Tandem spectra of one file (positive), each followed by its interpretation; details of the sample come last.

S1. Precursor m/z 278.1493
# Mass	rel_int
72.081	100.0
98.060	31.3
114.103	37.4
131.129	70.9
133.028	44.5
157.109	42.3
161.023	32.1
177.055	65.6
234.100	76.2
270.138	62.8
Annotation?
Low-mass fragments fit 131.129 C5H15N4+, 98.060 C5H8NO+, 72.081 C4H10N+. Formula: undetermined. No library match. Observed at 463 s.

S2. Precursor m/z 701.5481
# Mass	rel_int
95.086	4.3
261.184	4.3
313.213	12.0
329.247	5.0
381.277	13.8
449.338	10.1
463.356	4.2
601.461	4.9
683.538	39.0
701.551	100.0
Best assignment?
Precursor loses H2O to 683.538. Low-mass fragments fit 95.086 C7H11+. Candidate ion formulas, none certain: C45H74NaO4+ 0.30. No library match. Observed at 842 s.

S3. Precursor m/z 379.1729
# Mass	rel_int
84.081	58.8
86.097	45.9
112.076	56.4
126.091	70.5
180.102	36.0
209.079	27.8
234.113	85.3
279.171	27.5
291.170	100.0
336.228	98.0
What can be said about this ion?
Low-mass fragments fit 126.091 C7H12NO+, 86.097 C5H12N+, 84.081 C5H10N+. Possible markers: 86.097 (leucine or isoleucine immonium), 84.081 (lysine or pipecolate immonium). Formula: undetermined. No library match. Observed at 848 s.

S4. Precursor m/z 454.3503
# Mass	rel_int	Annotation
81.070	12.1	C6H9+
86.096	14.4	C5H12N+
95.086	11.6	C7H11+
210.185	30.8	C13H24NO+
211.189	25.0
250.180	11.8	C15H24NO2+
380.315	12.1	C23H42NO3+ (loss of C3H6O2)
408.347	90.7	C25H46NO3+ (loss of CH2O2)
436.341	11.4	C26H46NO4+ (loss of H2O)
454.352	100.0	C26H48NO5+ precursor
Best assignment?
Ion C26H48NO5+, likely [M+H]+ of C26H47NO5; structure open. Observed at 702 s.

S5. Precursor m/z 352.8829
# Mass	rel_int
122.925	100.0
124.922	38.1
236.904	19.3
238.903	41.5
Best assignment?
Reads as inorganic or metal-containing ion. Observed at 55 s.

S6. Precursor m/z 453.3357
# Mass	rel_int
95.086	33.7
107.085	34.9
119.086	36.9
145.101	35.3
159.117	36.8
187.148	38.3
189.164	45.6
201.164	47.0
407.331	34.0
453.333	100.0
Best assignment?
Precursor loses CH2O2 to 407.331. Low-mass fragments fit 159.117 C12H15+, 145.101 C11H13+, 119.086 C9H11+, 107.085 C8H11+, 95.086 C7H11+. Formula: undetermined. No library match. Observed at 551 s.

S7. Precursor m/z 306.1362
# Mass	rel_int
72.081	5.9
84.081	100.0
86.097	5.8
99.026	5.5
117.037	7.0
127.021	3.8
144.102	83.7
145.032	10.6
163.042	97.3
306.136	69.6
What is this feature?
Candidate ion formulas, none certain: C13H24NO5S+ 0.81. The first would be C13H23NO5S as [M+H]+. Under C13H24NO5S+: fragment formulas: 163.042 C6H11O3S+, 145.032 C6H9O2S+, 144.102 C7H14NO2+, 117.037 C5H9OS+, 99.026 C5H7S+, 86.097 C5H12N+, 84.081 C5H10N+, 72.081 C4H10N+. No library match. Observed at 450 s.

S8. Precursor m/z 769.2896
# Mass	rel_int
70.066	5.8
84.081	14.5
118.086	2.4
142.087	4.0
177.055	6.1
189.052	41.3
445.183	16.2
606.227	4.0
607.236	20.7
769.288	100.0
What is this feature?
Precursor loses C6H10O5 to 607.236, C12H20O10 to 445.183. Low-mass fragments fit 142.087 C7H12NO2+, 118.086 C5H12NO2+, 84.081 C5H10N+, 70.066 C4H8N+. Possible markers: 84.081 (lysine or pipecolate immonium). Formula: undetermined. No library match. Observed at 483 s.

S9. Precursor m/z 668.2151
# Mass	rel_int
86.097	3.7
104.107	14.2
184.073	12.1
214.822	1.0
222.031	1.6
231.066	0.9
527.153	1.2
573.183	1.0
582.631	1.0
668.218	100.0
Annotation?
Low-mass fragments fit 104.107 C5H14NO+, 86.097 C5H12N+. Possible markers: 104.107 (choline). Candidate ion formulas, none certain: C28H39NNaO16+ 0.36; C23H43NO19P+ 0.32. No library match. Observed at 66 s.

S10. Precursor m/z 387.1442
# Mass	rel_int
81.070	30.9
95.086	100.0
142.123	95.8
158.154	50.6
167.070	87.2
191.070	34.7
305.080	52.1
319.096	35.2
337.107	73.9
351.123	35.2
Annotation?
Precursor loses 2 H2O to 351.123. Low-mass fragments fit 158.154 C9H20NO+, 142.123 C8H16NO+, 95.086 C7H11+, 81.070 C6H9+. Candidate ion formulas, none certain: C22H19N4O3+ 0.23. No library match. Observed at 536 s.

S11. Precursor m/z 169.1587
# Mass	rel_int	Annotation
71.049	4.1	C4H7O+ (loss of C7H14)
79.054	9.5	C6H7+ (loss of C5H14O)
81.070	100.0	C6H9+ (loss of C5H12O)
83.086	3.4
85.065	73.7	C5H9O+ (loss of C6H12)
95.086	6.4	C7H11+ (loss of C4H10O)
109.065	25.8
111.044	5.8
123.080	18.6
123.117	10.2	C9H15+ (loss of C2H6O)
Annotation?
Ion C11H21O+, likely [M+H]+ of C11H20O; structure open. Observed at 752 s.

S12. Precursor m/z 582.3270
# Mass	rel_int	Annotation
80.050	6.1	C5H6N+
109.101	9.4	C8H13+
138.055	4.7	C7H8NO2+
138.091	5.9	C8H12NO+
154.050	64.9	C7H8NO3+
164.071	5.0	C9H10NO2+
173.117	6.8	C9H17O3+
180.066	5.3	C9H10NO3+
210.076	13.2	C10H12NO4+
228.087	100.0	C10H14NO5+
What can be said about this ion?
Best ion formula, uncertain: C30H48NO10+. Observed at 671 s.

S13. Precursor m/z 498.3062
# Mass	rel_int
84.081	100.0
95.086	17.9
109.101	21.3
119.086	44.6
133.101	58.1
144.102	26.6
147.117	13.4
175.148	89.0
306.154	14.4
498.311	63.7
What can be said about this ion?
Candidate ion formulas, none certain: C26H44NO8+ 0.79. Under C26H44NO8+: fragment formulas: 306.154 C13H24NO7+, 175.148 C13H19+, 147.117 C11H15+, 133.101 C10H13+, 119.086 C9H11+, 109.101 C8H13+, 95.086 C7H11+. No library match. Observed at 489 s.

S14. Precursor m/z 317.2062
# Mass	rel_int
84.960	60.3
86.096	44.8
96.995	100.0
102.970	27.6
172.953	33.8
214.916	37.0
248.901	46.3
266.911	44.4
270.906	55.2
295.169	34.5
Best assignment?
Low-mass fragments fit 86.096 C5H12N+. Possible markers: 86.096 (leucine or isoleucine immonium). Formula: undetermined. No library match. Observed at 931 s.

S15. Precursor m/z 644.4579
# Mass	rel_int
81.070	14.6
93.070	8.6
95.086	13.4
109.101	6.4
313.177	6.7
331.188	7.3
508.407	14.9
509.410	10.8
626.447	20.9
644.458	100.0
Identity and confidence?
Precursor loses H2O to 626.447. Low-mass fragments fit 109.101 C8H13+, 95.086 C7H11+, 93.070 C7H9+, 81.070 C6H9+. Formula: undetermined. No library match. Observed at 833 s.

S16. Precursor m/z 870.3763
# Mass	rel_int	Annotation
82.065	3.2
84.081	100.0	C5H10N+
142.086	5.4	C7H12NO2+
144.102	7.7	C7H14NO2+
160.097	3.4
249.112	10.6	C14H17O4+
288.144	10.3	C13H22NO6+
870.375	8.4	C34H64NO24+ precursor
Best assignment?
Best ion formula, uncertain: C34H64NO24+. Another ion of the same compound would help confirm this. Observed at 467 s.

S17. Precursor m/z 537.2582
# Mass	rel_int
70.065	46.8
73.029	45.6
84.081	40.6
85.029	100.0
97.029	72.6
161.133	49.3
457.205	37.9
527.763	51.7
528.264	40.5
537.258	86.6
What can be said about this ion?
Low-mass fragments fit 161.133 C12H17+, 97.029 C5H5O2+, 85.029 C4H5O2+, 84.081 C5H10N+, 73.029 C3H5O2+, 70.065 C4H8N+. Possible markers: 84.081 (lysine or pipecolate immonium), 70.065 (proline immonium). Formula: undetermined. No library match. Observed at 518 s.

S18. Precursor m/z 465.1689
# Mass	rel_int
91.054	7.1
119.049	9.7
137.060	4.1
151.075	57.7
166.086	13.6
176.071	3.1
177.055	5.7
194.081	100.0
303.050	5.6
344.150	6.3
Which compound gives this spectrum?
Low-mass fragments fit 91.054 C7H7+. Candidate ion formulas, none certain: C22H29N2O7S+ 0.40. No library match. Observed at 493 s.

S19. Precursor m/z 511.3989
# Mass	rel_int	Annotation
95.086	19.9	C7H11+
109.101	100.0	C8H13+
119.086	21.5	C9H11+
137.096	31.0	C9H13O+
155.107	12.0	C9H15O2+
173.117	47.3	C9H17O3+
183.136	9.2
229.180	65.9	C13H25O3+
447.344	26.6
493.390	9.4	C30H53O5+ (loss of H2O)
Which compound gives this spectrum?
Best ion formula, uncertain: C30H55O6+. Observed at 879 s.

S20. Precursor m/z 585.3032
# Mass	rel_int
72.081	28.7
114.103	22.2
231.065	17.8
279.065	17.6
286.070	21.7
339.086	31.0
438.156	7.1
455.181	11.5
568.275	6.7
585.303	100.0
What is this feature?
Precursor loses NH3 to 568.275. Low-mass fragments fit 114.103 C5H12N3+, 72.081 C4H10N+. Candidate ion formulas, none certain: C29H41N6O7+ 0.30. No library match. Observed at 446 s.

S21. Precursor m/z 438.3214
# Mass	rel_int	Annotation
84.081	19.9	C5H10N+
109.101	14.1	C8H13+
146.060	4.3	C9H8NO+
173.117	5.8	C9H17O3+
208.170	15.2	C13H22NO+
220.170	4.5	C14H22NO+
253.195	7.2
336.289	16.2	C21H38NO2+
406.249	5.3
438.322	100.0	C25H44NO5+ precursor
Annotation?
Best ion formula, uncertain: C25H44NO5+. Observed at 548 s.

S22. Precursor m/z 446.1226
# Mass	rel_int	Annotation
72.081	18.2	C4H10N+
84.044	24.8	C4H6NO+
84.081	86.4	C5H10N+
86.097	43.6	C5H12N+
102.091	33.1	C5H12NO+
112.039	19.3	C5H6NO2+
130.050	100.0	C5H8NO3+
143.016	15.1	C6H7O2S+
171.011	73.2	C7H7O3S+
317.081	13.9	C12H17N2O6S+
Annotation?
Ion C17H24N3O9S+, likely [M+H]+ of C17H23N3O9S; structure open. Observed at 476 s.

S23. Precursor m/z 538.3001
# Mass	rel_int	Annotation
84.081	100.0	C5H10N+
105.070	8.6	C8H9+
119.086	8.9	C9H11+
133.101	8.2	C10H13+
144.102	17.0	C7H14NO2+
145.101	16.6	C11H13+
147.081	12.0	C10H11O+
288.144	22.4	C13H22NO6+
306.154	23.0	C13H24NO7+
538.301	17.9	C28H44NO9+ precursor
Identity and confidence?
Best ion formula, uncertain: C28H44NO9+. Observed at 511 s.

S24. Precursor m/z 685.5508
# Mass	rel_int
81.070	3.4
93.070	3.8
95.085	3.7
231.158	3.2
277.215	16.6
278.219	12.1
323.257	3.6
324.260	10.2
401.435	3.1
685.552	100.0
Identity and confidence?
Low-mass fragments fit 95.085 C7H11+, 93.070 C7H9+, 81.070 C6H9+. Formula: undetermined. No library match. Observed at 876 s.

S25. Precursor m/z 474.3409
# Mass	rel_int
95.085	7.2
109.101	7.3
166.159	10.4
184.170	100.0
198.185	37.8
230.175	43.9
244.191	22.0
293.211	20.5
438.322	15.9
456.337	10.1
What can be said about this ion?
Precursor loses 2 H2O to 438.322. Low-mass fragments fit 166.159 C11H20N+, 109.101 C8H13+, 95.085 C7H11+. Candidate ion formulas, none certain: C25H48NO7+ 0.38. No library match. Observed at 591 s.

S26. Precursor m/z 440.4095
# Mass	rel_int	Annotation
102.091	24.0
109.101	15.8	C8H13+
149.012	13.9
156.036	28.3
278.145	15.4
283.263	56.4	C18H35O2+
340.321	58.3	C21H42NO2+
359.172	72.0
359.674	28.6
440.410	100.0	C27H54NO3+ precursor
Annotation?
Best ion formula, uncertain: C27H54NO3+. Observed at 665 s.

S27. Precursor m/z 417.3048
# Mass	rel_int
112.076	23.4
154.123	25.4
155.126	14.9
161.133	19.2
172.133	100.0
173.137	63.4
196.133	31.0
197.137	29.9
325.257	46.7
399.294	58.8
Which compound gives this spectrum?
Precursor loses H2O to 399.294. Low-mass fragments fit 172.133 C9H18NO2+, 161.133 C12H17+, 154.123 C9H16NO+, 112.076 C6H10NO+. Formula: undetermined. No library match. Observed at 539 s.

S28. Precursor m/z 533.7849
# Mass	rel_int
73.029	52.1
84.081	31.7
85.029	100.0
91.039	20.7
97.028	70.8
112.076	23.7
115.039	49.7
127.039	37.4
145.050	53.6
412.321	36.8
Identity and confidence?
Low-mass fragments fit 127.039 C6H7O3+, 115.039 C5H7O3+, 112.076 C6H10NO+, 97.028 C5H5O2+, 91.039 C3H7O3+, 85.029 C4H5O2+, 84.081 C5H10N+, 73.029 C3H5O2+. Possible markers: 84.081 (lysine or pipecolate immonium). Formula: undetermined. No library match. Observed at 492 s.

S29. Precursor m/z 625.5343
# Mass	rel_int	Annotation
81.070	100.0	C6H9+
93.070	54.7	C7H9+
95.085	89.6	C7H11+
107.086	59.8	C8H11+
109.101	70.2	C8H13+
119.085	55.5	C9H11+
121.101	62.1	C9H13+
133.101	59.2	C10H13+
159.117	50.4	C12H15+
625.535	78.2	C45H69O+ precursor
Which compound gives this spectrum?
Best ion formula, uncertain: C45H69O+. Observed at 847 s.

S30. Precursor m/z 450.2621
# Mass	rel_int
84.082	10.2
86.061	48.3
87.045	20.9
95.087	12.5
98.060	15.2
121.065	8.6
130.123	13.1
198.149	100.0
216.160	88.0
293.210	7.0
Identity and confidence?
Low-mass fragments fit 130.123 C7H16NO+, 121.065 C8H9O+, 98.060 C5H8NO+. Formula: undetermined. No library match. Observed at 541 s.

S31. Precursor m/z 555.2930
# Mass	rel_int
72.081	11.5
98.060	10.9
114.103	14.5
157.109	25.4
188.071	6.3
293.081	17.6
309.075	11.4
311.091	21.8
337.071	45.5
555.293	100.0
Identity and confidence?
Low-mass fragments fit 98.060 C5H8NO+, 72.081 C4H10N+. Formula: undetermined. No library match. Observed at 455 s.

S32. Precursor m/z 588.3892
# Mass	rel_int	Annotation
84.081	15.0	C5H10N+
109.101	3.3	C8H13+
134.096	4.1	C9H12N+
136.112	6.9	C9H14N+
138.128	6.1	C9H16N+
147.117	4.5	C11H15+
157.101	6.0	C12H13+
253.195	4.9	C19H25+
570.379	13.5	C34H52NO6+ (loss of H2O)
588.390	100.0	C34H54NO7+ precursor
Best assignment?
Ion C34H54NO7+, likely [M+H]+ of C34H53NO7; structure open. Observed at 504 s.

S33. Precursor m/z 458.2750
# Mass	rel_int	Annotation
84.081	100.0	C5H10N+
93.070	10.7	C7H9+
107.086	9.9	C8H11+
144.102	17.4	C7H14NO2+
288.144	3.8
306.154	6.5	C13H24NO7+
440.265	6.8	C23H38NO7+ (loss of H2O)
458.275	30.2	C23H40NO8+ precursor
What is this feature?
Best ion formula, uncertain: C23H40NO8+. Observed at 480 s.

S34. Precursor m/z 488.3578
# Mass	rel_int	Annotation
86.096	6.9	C5H12N+
109.101	4.7	C8H13+
130.123	8.6	C7H16NO+
142.123	4.8	C8H16NO+
151.112	3.8
173.117	4.0
180.175	4.9	C12H22N+
198.185	100.0	C12H24NO+
244.191	48.2	C13H26NO3+
293.210	17.4
What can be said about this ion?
Best ion formula, uncertain: C26H50NO7+. Observed at 605 s.

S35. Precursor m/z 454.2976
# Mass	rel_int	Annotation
79.054	15.8	C6H7+
97.101	36.4	C7H13+
107.086	21.6	C8H11+
125.096	40.1	C8H13O+
217.144	15.0	C11H21O4+
256.169	29.8	C17H22NO+
282.148	18.5	C18H20NO2+
408.253	49.7	C26H34NO3+ (loss of C2H6O)
436.270	17.1
454.296	100.0	C28H40NO4+ precursor
What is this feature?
Ion C28H40NO4+, likely [M+H]+ of C28H39NO4; structure open. Observed at 778 s.

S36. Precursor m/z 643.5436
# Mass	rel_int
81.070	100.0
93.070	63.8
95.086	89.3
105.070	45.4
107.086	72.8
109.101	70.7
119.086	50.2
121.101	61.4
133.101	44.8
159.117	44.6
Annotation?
Candidate ion formulas, none certain: C45H71O2+ 0.89. Under C45H71O2+: fragments: 159.117 C12H15+, 133.101 C10H13+, 121.101 C9H13+, 119.086 C9H11+, 109.101 C8H13+, 107.086 C8H11+, 105.070 C8H9+, 95.086 C7H11+, 93.070 C7H9+, 81.070 C6H9+. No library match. Observed at 842 s.

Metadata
Source: Solanum lycopersicum
Acquired on: Q Exactive
Preparation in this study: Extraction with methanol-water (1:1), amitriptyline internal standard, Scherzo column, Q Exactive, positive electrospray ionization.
This injection: material: Roots; method: Scherzo column, positive ESI, Q Exactive; extract: methanol-water (1:1)
Study: Tomato Endophyte Positive Mode
